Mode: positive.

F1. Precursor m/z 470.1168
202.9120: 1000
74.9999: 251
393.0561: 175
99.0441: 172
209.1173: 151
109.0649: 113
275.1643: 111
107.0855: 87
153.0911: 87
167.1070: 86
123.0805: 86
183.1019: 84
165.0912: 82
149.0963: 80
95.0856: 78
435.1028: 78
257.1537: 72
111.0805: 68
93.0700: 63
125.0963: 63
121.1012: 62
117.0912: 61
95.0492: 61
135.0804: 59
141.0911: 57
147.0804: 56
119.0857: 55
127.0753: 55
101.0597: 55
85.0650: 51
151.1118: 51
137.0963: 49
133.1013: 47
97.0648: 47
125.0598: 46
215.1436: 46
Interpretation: Low-mass fragments fit 167.1070 C10H15O2+, 165.0912 C10H13O2+, 153.0911 C9H13O2+, 151.1118 C10H15O+, 149.0963 C10H13O+, 141.0911 C8H13O2+, 135.0804 C9H11O+, 127.0753 C7H11O2+, 125.0963 C8H13O+, 121.1012 C9H13+, 119.0857 C9H11+, 117.0912 C6H13O2+, 111.0805 C7H11O+, 109.0649 C7H9O+, 107.0855 C8H11+, 101.0597 C5H9O2+, 99.0441 C5H7O2+, 95.0856 C7H11+, 95.0492 C6H7O+, 93.0700 C7H9+, 85.0650 C5H9O+. No formula scored well. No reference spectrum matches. Retention time: 588 s.

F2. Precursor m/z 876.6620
89.0598: 1000 [C4H9O2+]
133.0860: 507 [C6H13O3+]
85.1015: 150 [C6H13+]
87.0442: 127 [C4H7O2+]
177.1119: 116 [C8H17O4+]
117.0909: 97 [C6H13O2+]
97.1011: 76 [C7H13+]
316.9646: 67
316.9963: 57
876.6672: 39 [C44H94NO15+ (precursor)]
830.4094: 37
83.0857: 37
330.7404: 35
111.1169: 35
316.9300: 34
784.4205: 32
742.4633: 32
212.2243: 29
170.1528: 28
Interpretation: Tentatively CCCCCCCCCCCCCCCCOCCOCCOCCOCCOCCOCCOCCOCCOCCOCCOCCOCCOCCOCCO or a related isomer (C44H90O15, [M+NH4]+). Confidence 0.52. Retention time: 713 s.
Structure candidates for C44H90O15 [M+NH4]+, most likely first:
  CCCCCCCCCCCCCCCCOCCOCCOCCOCCOCCOCCOCCOCCOCCOCCOCCOCCOCCOCCO, p=43%
  not listed, p=57%

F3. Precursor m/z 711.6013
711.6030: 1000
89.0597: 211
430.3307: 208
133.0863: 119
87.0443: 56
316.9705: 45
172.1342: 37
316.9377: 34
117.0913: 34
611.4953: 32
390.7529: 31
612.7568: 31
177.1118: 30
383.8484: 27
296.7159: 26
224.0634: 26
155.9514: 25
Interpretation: Low-mass fragments fit 133.0863 C6H13O3+, 117.0913 C6H13O2+, 89.0597 C4H9O2+, 87.0443 C4H7O2+. Often a marker: 133.0863 (polyethylene glycol unit), 89.0597 (polyethylene glycol unit); isomers are possible. No formula scored well. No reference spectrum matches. Retention time: 726 s.

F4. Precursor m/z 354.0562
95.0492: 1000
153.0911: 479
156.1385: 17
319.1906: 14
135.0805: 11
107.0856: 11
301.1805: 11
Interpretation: Tentative formulas, best first: C9H18NNaO10P+ 0.75; C16H17ClNO4S+ 0.10. If right, neutral C9H18NO10P, [M+Na]+. Assuming C9H18NNaO10P+: assigned ions: 153.0911 C9H13O2+, 95.0492 C6H7O+. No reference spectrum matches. Retention time: 517 s.

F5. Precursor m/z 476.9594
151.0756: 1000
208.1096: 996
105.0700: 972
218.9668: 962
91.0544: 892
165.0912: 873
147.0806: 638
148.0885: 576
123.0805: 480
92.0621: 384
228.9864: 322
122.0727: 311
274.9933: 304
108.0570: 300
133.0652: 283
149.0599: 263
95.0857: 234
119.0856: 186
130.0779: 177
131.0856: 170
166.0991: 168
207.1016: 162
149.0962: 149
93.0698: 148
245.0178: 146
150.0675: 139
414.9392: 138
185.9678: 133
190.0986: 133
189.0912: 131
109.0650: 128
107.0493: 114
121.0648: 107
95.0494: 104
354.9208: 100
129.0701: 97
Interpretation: Low-mass fragments fit 165.0912 C10H13O2+, 151.0756 C9H11O2+, 149.0962 C10H13O+, 131.0856 C10H11+, 129.0701 C10H9+, 121.0648 C8H9O+, 119.0856 C9H11+, 109.0650 C7H9O+, 107.0493 C7H7O+, 105.0700 C8H9+, 95.0857 C7H11+, 95.0494 C6H7O+, 93.0698 C7H9+, 91.0544 C7H7+. Often a marker: 91.0544 (benzyl or tropylium); isomers are possible. No formula scored well. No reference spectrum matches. Retention time: 316 s.

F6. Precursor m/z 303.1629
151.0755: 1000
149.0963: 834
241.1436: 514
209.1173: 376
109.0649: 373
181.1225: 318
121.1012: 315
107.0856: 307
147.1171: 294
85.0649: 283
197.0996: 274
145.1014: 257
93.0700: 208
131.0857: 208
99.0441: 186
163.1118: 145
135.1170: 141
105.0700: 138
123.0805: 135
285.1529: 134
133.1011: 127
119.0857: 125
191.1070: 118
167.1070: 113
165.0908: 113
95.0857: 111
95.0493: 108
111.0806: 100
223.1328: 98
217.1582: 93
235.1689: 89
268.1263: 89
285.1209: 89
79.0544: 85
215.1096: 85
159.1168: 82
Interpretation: Neutral losses: H2O to 285.1529. Tentative formulas, best first: C15H27O4S+ 0.86. If right, neutral C15H26O4S, [M+H]+. Assuming C15H27O4S+: fragments: 285.1529 C15H25O3S+, 241.1436 C13H21O4+, 235.1689 C15H23O2+, 223.1328 C13H19O3+, 217.1582 C15H21O+, 215.1096 C11H19O2S+, 209.1173 C12H17O3+, 197.0996 C11H17OS+, 191.1070 C12H15O2+, 181.1225 C11H17O2+, 167.1070 C10H15O2+, 165.0908 C10H13O2+, 163.1118 C11H15O+, 159.1168 C12H15+, 151.0755 C9H11O2+, 149.0963 C10H13O+, 147.1171 C11H15+, 145.1014 C11H13+, 135.1170 C10H15+, 133.1011 C10H13+, 131.0857 C10H11+, 121.1012 C9H13+, 119.0857 C9H11+, 111.0806 C7H11O+, 109.0649 C7H9O+, 107.0856 C8H11+, 105.0700 C8H9+, 99.0441 C5H7O2+, 95.0857 C7H11+, 95.0493 C6H7O+, 93.0700 C7H9+, 85.0649 C5H9O+, 79.0544 C6H7+. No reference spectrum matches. Retention time: 226 s.

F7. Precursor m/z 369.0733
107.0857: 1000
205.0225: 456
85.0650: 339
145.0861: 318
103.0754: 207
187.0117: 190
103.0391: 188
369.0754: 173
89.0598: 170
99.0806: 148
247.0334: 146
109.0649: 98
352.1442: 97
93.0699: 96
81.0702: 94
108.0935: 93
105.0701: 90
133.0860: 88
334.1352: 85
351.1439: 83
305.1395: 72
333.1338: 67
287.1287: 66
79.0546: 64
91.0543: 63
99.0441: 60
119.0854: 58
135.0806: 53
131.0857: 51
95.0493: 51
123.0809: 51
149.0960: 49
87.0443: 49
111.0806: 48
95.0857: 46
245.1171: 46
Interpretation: Low-mass fragments fit 145.0861 C7H13O3+, 135.0806 C9H11O+, 133.0860 C6H13O3+, 131.0857 C10H11+, 119.0854 C9H11+, 109.0649 C7H9O+, 107.0857 C8H11+, 105.0701 C8H9+, 103.0754 C5H11O2+, 103.0391 C4H7O3+, 99.0806 C6H11O+, 99.0441 C5H7O2+, 95.0493 C6H7O+, 93.0699 C7H9+, 91.0543 C7H7+, 89.0598 C4H9O2+, 85.0650 C5H9O+, 81.0702 C6H9+, 79.0546 C6H7+. Often a marker: 89.0598 (polyethylene glycol unit); isomers are possible. No formula scored well. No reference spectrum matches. Retention time: 277 s.

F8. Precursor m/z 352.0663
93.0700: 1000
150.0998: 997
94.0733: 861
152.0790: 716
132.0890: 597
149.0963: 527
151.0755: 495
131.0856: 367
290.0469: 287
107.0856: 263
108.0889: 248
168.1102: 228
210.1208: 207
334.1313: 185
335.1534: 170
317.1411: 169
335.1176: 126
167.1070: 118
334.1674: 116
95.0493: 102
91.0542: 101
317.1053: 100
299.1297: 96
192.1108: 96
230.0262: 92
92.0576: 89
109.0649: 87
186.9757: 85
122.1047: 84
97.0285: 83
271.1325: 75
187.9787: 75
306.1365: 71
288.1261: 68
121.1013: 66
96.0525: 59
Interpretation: Low-mass fragments fit 151.0755 C9H11O2+, 149.0963 C10H13O+, 131.0856 C10H11+, 121.1013 C9H13+, 109.0649 C7H9O+, 107.0856 C8H11+, 97.0285 C5H5O2+, 95.0493 C6H7O+, 93.0700 C7H9+, 91.0542 C7H7+. No formula scored well. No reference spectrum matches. Retention time: 239 s.

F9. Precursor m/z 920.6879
89.0599: 1000 [C4H9O2+]
133.0860: 586 [C6H13O3+]
87.0443: 192 [C4H7O2+]
177.1125: 174 [C8H17O4+]
85.1014: 166 [C6H13+]
117.0909: 102 [C6H13O2+]
97.1013: 57 [C7H13+]
91.0577: 53
920.6758: 38
83.0858: 33
131.0700: 30
111.1166: 29
735.7776: 28
317.0018: 28
534.9691: 28
282.0513: 27
175.0979: 27
726.3589: 27
220.1688: 25
216.9500: 24
765.6314: 24
221.1369: 24
308.8405: 23
Interpretation: Tentatively CCCCCCCCCCCCCCCCOCCOCCOCCOCCOCCOCCOCCOCCOCCOCCOCCOCCOCCOCCOCCO or a related isomer (C46H94O16, [M+NH4]+). Likely class: Organooxygen compounds. Confidence 0.51. Retention time: 712 s.
Structure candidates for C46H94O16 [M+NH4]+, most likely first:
  CCCCCCCCCCCCCCCCOCCOCCOCCOCCOCCOCCOCCOCCOCCOCCOCCOCCOCCOCCOCCO, p=37%
  not listed, p=63%

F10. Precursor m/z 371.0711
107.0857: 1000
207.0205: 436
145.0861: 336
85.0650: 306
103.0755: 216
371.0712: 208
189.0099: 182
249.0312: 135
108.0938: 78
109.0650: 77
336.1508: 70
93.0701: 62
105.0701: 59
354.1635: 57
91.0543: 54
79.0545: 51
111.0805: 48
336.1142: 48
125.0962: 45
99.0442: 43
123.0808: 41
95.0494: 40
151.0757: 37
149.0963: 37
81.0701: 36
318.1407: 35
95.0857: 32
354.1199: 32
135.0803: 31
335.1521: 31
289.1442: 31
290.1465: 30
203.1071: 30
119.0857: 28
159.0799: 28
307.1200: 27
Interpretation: Low-mass fragments fit 145.0861 C7H13O3+, 109.0650 C7H9O+, 107.0857 C8H11+, 105.0701 C8H9+, 103.0755 C5H11O2+, 93.0701 C7H9+, 91.0543 C7H7+, 85.0650 C5H9O+, 79.0545 C6H7+. Tentative formulas, best first: C17H20ClO5S+ 0.08. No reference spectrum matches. Retention time: 277 s.

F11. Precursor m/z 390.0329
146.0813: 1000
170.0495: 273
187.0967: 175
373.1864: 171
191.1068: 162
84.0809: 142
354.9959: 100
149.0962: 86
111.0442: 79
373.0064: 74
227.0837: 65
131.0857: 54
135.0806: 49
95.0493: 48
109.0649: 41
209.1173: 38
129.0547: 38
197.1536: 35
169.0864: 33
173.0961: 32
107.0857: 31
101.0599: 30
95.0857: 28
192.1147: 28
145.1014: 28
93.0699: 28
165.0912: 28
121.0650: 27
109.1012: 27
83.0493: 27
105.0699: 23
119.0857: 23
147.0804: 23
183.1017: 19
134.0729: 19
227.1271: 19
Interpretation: Neutral losses: H2O + NH3 to 354.9959. Low-mass fragments fit 149.0962 C10H13O+, 146.0813 C6H12NO3+, 131.0857 C10H11+, 111.0442 C6H7O2+, 84.0809 C5H10N+. Tentative formulas, best first: C16H18Cl2NO4S+ 0.34. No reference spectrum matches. Retention time: 547 s.

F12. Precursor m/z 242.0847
242.0842: 1000 [C11H16NO3S+ (precursor)]
227.0613: 519 [C10H13NO3S+•]
181.0558: 463 [C9H11NOS+•]
209.0506: 66 [C10H11NO2S+•]
224.0899: 56
166.0324: 45 [C8H8NOS+ loss of C3H8O2]
206.0817: 44 [C11H12NO3+ loss of H4S]
134.0597: 40 [C8H8NO+ loss of C3H8O2S]
160.0756: 36 [C10H10NO+ loss of CH6O2S]
224.1287: 35
179.1066: 33 [C11H15O2+ loss of HNOS]
207.1016: 32
164.0704: 31 [C9H10NO2+ loss of C2H6OS]
178.0860: 31 [C10H12NO2+ loss of CH4OS]
197.0920: 30
140.0705: 29 [C7H10NO2+ loss of C4H6OS]
197.1279: 28
179.0575: 28
152.0704: 28 [C8H10NO2+ loss of C3H6OS]
182.0811: 26 [C9H12NO3+ loss of C2H4S]
99.0439: 26 [C5H7O2+ loss of C6H9NOS]
98.0602: 25 [C5H8NO+ loss of C6H8O2S]
224.1644: 25
110.0601: 25 [C6H8NO+ loss of C5H8O2S]
168.0474: 23 [C8H10NOS+ loss of C3H6O2]
182.1170: 22 [C10H16NO2+ loss of COS]
137.0602: 22 [C8H9O2+ loss of C3H7NOS]
136.0753: 22 [C8H10NO+ loss of C3H6O2S]
225.1105: 21
109.0646: 21 [C7H9O+ loss of C4H7NO2S]
207.1383: 21
165.0905: 21 [C10H13O2+ loss of CH3NOS]
123.0804: 20
156.1020: 20
87.0442: 20
148.0759: 20
Interpretation: Tentative composition C11H16NO3S+. Confidence 0.55. Retention time: 86 s.
Structure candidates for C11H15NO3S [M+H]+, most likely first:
  3-amino-4-ethyl-5-methoxy-2-methylsulfanylbenzoic acid, CCc1c(OC)cc(C(=O)O)c(SC)c1N, p=14%
  not listed, p=86%

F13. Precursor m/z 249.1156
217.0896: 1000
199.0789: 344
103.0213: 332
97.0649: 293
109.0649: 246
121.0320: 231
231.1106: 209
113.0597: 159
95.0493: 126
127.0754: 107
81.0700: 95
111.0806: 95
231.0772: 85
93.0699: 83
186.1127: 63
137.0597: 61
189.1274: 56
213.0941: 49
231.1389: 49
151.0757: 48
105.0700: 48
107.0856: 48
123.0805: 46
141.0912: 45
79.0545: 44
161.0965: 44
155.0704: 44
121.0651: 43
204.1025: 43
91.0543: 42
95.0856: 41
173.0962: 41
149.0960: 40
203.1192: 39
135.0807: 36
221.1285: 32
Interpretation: Neutral losses: CH4O to 217.0896. Tentative formulas, best first: C11H21O4S+ 0.66. If right, neutral C11H20O4S, [M+H]+. Assuming C11H21O4S+: peaks explained: 217.0896 C10H17O3S+, 213.0941 C11H17O2S+, 199.0789 C10H15O2S+, 161.0965 C11H13O+, 155.0704 C8H11O3+, 151.0757 C9H11O2+, 149.0960 C10H13O+, 141.0912 C8H13O2+, 137.0597 C8H9O2+, 127.0754 C7H11O2+, 121.0651 C8H9O+, 121.0320 C4H9O2S+, 113.0597 C6H9O2+, 111.0806 C7H11O+, 109.0649 C7H9O+, 107.0856 C8H11+, 105.0700 C8H9+, 103.0213 C4H7OS+, 97.0649 C6H9O+, 95.0856 C7H11+, 95.0493 C6H7O+, 93.0699 C7H9+, 91.0543 C7H7+, 81.0700 C6H9+, 79.0545 C6H7+. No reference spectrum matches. Retention time: 127 s.

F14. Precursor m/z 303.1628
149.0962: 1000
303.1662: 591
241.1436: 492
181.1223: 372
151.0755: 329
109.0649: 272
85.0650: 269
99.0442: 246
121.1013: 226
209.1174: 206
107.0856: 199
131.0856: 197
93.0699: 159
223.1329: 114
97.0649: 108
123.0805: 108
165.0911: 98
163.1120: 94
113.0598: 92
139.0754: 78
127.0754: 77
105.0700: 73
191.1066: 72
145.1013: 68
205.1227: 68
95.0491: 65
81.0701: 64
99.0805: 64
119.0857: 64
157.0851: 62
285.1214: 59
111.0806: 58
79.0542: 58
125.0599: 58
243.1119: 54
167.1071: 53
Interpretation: Tentative formulas, best first: C15H27O4S+ 0.85. If right, neutral C15H26O4S, [M+H]+. Assuming C15H27O4S+: main product ions: 241.1436 C13H21O4+, 223.1329 C13H19O3+, 209.1174 C12H17O3+, 205.1227 C13H17O2+, 191.1066 C12H15O2+, 181.1223 C11H17O2+, 167.1071 C10H15O2+, 165.0911 C10H13O2+, 163.1120 C11H15O+, 157.0851 C8H13O3+, 151.0755 C9H11O2+, 149.0962 C10H13O+, 145.1013 C11H13+, 139.0754 C8H11O2+, 131.0856 C10H11+, 127.0754 C7H11O2+, 125.0599 C7H9O2+, 121.1013 C9H13+, 119.0857 C9H11+, 113.0598 C6H9O2+, 111.0806 C7H11O+, 109.0649 C7H9O+, 107.0856 C8H11+, 105.0700 C8H9+, 99.0805 C6H11O+, 99.0442 C5H7O2+, 97.0649 C6H9O+, 95.0491 C6H7O+, 93.0699 C7H9+, 85.0650 C5H9O+, 81.0701 C6H9+, 79.0542 C6H7+. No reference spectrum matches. Retention time: 184 s.

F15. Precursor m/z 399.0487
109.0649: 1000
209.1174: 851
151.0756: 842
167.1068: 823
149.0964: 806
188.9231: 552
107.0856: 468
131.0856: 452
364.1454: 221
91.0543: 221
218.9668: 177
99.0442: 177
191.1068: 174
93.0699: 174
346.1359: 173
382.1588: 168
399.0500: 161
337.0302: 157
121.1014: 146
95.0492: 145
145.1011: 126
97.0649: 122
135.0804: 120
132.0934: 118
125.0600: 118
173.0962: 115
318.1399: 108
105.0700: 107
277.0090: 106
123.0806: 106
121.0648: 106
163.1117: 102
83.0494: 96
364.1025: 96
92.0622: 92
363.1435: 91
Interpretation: Low-mass fragments fit 167.1068 C10H15O2+, 163.1117 C11H15O+, 151.0756 C9H11O2+, 149.0964 C10H13O+, 145.1011 C11H13+, 135.0804 C9H11O+, 131.0856 C10H11+, 125.0600 C7H9O2+, 121.1014 C9H13+, 121.0648 C8H9O+, 109.0649 C7H9O+, 107.0856 C8H11+, 105.0700 C8H9+, 99.0442 C5H7O2+, 97.0649 C6H9O+, 95.0492 C6H7O+, 93.0699 C7H9+, 91.0543 C7H7+, 83.0494 C5H7O+. Often a marker: 91.0543 (benzyl or tropylium); isomers are possible. No formula scored well. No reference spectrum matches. Retention time: 258 s.

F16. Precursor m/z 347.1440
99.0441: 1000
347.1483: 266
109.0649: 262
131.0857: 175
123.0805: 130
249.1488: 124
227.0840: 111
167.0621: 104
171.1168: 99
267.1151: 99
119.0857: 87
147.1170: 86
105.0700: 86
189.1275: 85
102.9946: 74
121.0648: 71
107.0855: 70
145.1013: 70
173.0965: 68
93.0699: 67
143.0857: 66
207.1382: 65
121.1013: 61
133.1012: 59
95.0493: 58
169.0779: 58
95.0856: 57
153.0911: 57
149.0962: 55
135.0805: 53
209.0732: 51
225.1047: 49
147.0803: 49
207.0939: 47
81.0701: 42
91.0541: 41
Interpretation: Low-mass fragments fit 171.1168 C13H15+, 153.0911 C9H13O2+, 149.0962 C10H13O+, 147.1170 C11H15+, 145.1013 C11H13+, 143.0857 C11H11+, 135.0805 C9H11O+, 133.1012 C10H13+, 131.0857 C10H11+, 121.1013 C9H13+, 121.0648 C8H9O+, 119.0857 C9H11+, 109.0649 C7H9O+, 107.0855 C8H11+, 105.0700 C8H9+, 99.0441 C5H7O2+, 95.0856 C7H11+, 95.0493 C6H7O+, 93.0699 C7H9+. No formula scored well. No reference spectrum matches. Retention time: 281 s.

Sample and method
Source given for the study: environmental samples
Mass spectrometer: Q Exactive
Preparation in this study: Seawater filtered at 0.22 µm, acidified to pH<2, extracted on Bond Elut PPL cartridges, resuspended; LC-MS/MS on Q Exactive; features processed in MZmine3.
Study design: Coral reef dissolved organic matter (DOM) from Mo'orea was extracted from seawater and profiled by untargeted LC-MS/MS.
Material: seawater DOM (PPL extract)
Method: Q Exactive LC-MS/MS, PPL extract
Setting: coral reef, Mo'orea
Data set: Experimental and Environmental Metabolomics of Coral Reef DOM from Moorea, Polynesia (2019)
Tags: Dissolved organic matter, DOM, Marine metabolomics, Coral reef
